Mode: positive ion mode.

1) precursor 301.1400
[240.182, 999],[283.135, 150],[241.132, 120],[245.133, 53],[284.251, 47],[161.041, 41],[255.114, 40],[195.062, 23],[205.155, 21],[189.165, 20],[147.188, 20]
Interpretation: Composition C16H22NaO4+; not identified further. This ion alone may not settle the call. Observed at 15.3 min.

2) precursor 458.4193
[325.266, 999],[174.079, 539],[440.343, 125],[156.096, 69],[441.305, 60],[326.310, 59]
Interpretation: Composition C27H56NO4+; not identified further. This scan alone may not settle the call. Much of the strong signal is not assigned to this ion. Observed at 14.7 min.

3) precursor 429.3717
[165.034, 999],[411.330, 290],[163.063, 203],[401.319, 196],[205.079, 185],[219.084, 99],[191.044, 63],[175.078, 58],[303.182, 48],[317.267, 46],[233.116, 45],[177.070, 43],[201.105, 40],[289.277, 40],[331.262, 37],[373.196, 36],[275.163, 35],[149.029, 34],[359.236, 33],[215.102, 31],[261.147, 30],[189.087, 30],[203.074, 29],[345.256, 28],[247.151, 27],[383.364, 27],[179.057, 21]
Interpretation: Composition C29H49O2+; not identified further. This scan alone may not settle the call. Observed at 15.8 min.

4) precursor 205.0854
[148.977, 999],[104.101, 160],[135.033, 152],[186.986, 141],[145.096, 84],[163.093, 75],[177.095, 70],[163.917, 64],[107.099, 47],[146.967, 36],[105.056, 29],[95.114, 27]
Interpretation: Tentative composition C12H13O3+. This scan alone may not settle the call. Much of the strong signal is not assigned to this ion. Observed at 15.2 min.

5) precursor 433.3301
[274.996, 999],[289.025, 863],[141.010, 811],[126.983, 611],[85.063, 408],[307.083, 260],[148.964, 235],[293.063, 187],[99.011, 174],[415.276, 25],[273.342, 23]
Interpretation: Tentative composition C27H45O4+. This scan alone may not settle the call. Much of the strong signal is not assigned to this ion. Observed at 14.7 min.

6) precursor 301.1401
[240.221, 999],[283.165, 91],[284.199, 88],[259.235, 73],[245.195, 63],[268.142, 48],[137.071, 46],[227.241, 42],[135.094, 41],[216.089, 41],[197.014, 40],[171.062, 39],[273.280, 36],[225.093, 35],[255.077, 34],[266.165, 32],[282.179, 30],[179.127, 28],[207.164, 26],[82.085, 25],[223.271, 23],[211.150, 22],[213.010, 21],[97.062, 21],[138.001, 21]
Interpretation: Tentative composition C16H22NaO4+. This scan alone may not settle the call. Observed at 15.0 min.

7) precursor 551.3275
[439.203, 999] C26H32O4P+,[383.141, 280] C22H24O4P+,[495.266, 177] C30H40O4P+,[327.077, 30]
Interpretation: Tentatively bis(2,4-ditert-butylphenyl) phenyl phosphate, CC(C)(C)c1ccc(OP(=O)(Oc2ccccc2)Oc2ccc(C(C)(C)C)cc2C(C)(C)C)c(C(C)(C)C)c1 (C34H47O4P, [M+H]+). Class: Organic phosphoric acids and derivatives. Estimated probability 0.55. Observed at 15.0 min.
Ranked candidates for C34H47O4P [M+H]+: bis(2,4-ditert-butylphenyl) phenyl phosphate, CC(C)(C)c1ccc(OP(=O)(Oc2ccccc2)Oc2ccc(C(C)(C)C)cc2C(C)(C)C)c(C(C)(C)C)c1, p=0.55; other, p=0.45

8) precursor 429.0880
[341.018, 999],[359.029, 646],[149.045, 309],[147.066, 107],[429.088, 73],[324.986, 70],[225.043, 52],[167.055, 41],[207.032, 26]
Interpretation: Likely siloxane background ion. Estimated probability 0.95. Observed at 16.2 min.

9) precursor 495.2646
[439.203, 999] C26H32O4P+,[383.140, 641] C22H24O4P+,[327.078, 137] C18H16O4P+,[495.264, 38] precursor
Interpretation: Tentatively tris(4-tert-butylphenyl) phosphate, CC(C)(C)c1ccc(OP(=O)(Oc2ccc(C(C)(C)C)cc2)Oc2ccc(C(C)(C)C)cc2)cc1 (C30H39O4P, [M+H]+). Class: Organic phosphoric acids and derivatives. Estimated probability 0.53. Observed at 15.1 min.
Ranked candidates for C30H39O4P [M+H]+: tris(4-tert-butylphenyl) phosphate, CC(C)(C)c1ccc(OP(=O)(Oc2ccc(C(C)(C)C)cc2)Oc2ccc(C(C)(C)C)cc2)cc1, p=0.53; Tris(tert-butylphenyl) phosphate, CC(C)(C)c1ccccc1OP(=O)(Oc1ccccc1C(C)(C)C)Oc1ccccc1C(C)(C)C, p=0.09; tris[4-(2-methylpropyl)phenyl] phosphate, CC(C)Cc1ccc(OP(=O)(Oc2ccc(CC(C)C)cc2)Oc2ccc(CC(C)C)cc2)cc1, p=0.06; other, p=0.32

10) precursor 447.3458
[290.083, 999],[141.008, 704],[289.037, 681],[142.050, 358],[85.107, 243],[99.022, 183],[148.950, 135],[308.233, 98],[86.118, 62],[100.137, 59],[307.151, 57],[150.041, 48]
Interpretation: Tentative composition C28H47O4+. This scan alone may not settle the call. Much of the strong signal is not assigned to this ion. Observed at 16.0 min.

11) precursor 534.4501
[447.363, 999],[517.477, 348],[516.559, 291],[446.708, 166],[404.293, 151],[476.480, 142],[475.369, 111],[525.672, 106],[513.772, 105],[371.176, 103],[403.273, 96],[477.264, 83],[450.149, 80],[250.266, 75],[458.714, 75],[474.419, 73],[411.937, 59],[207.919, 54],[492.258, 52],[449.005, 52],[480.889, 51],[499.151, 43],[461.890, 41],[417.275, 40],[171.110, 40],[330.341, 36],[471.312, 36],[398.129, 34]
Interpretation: Tentative composition C33H60NO4+. This scan alone may not settle the call. Much of the strong signal is not assigned to this ion. Observed at 15.1 min.

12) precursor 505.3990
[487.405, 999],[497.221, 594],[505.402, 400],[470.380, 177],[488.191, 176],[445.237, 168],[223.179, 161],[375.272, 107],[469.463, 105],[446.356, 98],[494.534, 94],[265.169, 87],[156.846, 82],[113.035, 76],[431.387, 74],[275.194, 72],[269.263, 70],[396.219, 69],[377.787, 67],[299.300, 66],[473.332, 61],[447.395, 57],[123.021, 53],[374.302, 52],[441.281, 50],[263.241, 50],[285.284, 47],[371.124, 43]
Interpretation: Tentative composition C30H53N2O4+. This scan alone may not settle the call. Much of the strong signal is not assigned to this ion. Observed at 16.0 min.

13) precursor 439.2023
[383.141, 999] C22H24O4P+,[439.203, 608] precursor,[327.078, 569] C18H16O4P+
Interpretation: C26H32O4P+; most likely C26H31O4P as [M+H]+. No structure assigned. Estimated probability 0.78. Observed at 15.1 min.
Ranked candidates for C26H31O4P [M+H]+: bis(4-tert-butylphenyl) phenyl phosphate, CC(C)(C)c1ccc(OP(=O)(Oc2ccccc2)Oc2ccc(C(C)(C)C)cc2)cc1, p=0.30; bis(2-tert-butylphenyl) phenyl phosphate, CC(C)(C)c1ccccc1OP(=O)(Oc1ccccc1)Oc1ccccc1C(C)(C)C, p=0.12; (2,4-ditert-butylphenyl) diphenyl phosphate, CC(C)(C)c1ccc(OP(=O)(Oc2ccccc2)Oc2ccccc2)c(C(C)(C)C)c1, p=0.03; other, p=0.55

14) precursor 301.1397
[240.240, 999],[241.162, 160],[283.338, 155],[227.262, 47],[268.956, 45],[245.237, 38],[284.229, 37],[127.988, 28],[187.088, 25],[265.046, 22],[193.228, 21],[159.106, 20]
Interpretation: Tentative composition C16H22NaO4+. This scan alone may not settle the call. Observed at 16.1 min.

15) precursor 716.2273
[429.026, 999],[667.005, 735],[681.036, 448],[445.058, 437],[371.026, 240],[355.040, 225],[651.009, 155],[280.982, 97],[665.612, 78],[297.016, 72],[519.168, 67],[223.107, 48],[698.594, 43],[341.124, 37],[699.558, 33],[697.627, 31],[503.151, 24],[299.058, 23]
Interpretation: Likely siloxane background ion. This scan alone may not settle the call. Estimated probability 0.93. Observed at 15.1 min.

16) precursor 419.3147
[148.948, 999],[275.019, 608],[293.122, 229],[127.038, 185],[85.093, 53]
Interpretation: Tentative composition C26H43O4+. Much of the strong signal is not assigned to this ion. Observed at 14.6 min.

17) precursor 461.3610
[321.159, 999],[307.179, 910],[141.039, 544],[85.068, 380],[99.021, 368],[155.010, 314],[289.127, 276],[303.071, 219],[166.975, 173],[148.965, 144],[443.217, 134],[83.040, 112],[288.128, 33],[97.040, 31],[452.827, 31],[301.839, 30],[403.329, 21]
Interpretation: Composition C29H49O4+; not identified further. This scan alone may not settle the call. Much of the strong signal is not assigned to this ion. Observed at 15.7 min.

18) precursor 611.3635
[499.239, 999] C32H36O3P+,[555.302, 234] C36H44O3P+,[443.177, 136] C28H28O3P+
Interpretation: Tentative composition C40H52O3P+. Class: Benzene and substituted derivatives. Estimated probability 0.66. Observed at 15.7 min.
Ranked candidates for C40H51O3P [M+H]+: CC(C)(C)c1ccc(OP(Oc2ccc(-c3ccccc3)cc2)Oc2ccc(C(C)(C)C)cc2C(C)(C)C)c(C(C)(C)C)c1 (in silico), p=0.10; other, p=0.90

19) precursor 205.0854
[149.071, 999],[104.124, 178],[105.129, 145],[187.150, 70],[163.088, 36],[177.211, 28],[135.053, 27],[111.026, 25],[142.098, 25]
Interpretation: Tentative composition C12H13O3+. This scan alone may not settle the call. Much of the strong signal is not assigned to this ion. Observed at 14.7 min.

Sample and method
Sample origin: Homo sapiens
MS platform: LTQ Velos ETD
Sample: clinical group: undiagnosed disease patient or family member; method: lipidomics LC-MS/MS positive mode; material: cerebrospinal fluid
Project: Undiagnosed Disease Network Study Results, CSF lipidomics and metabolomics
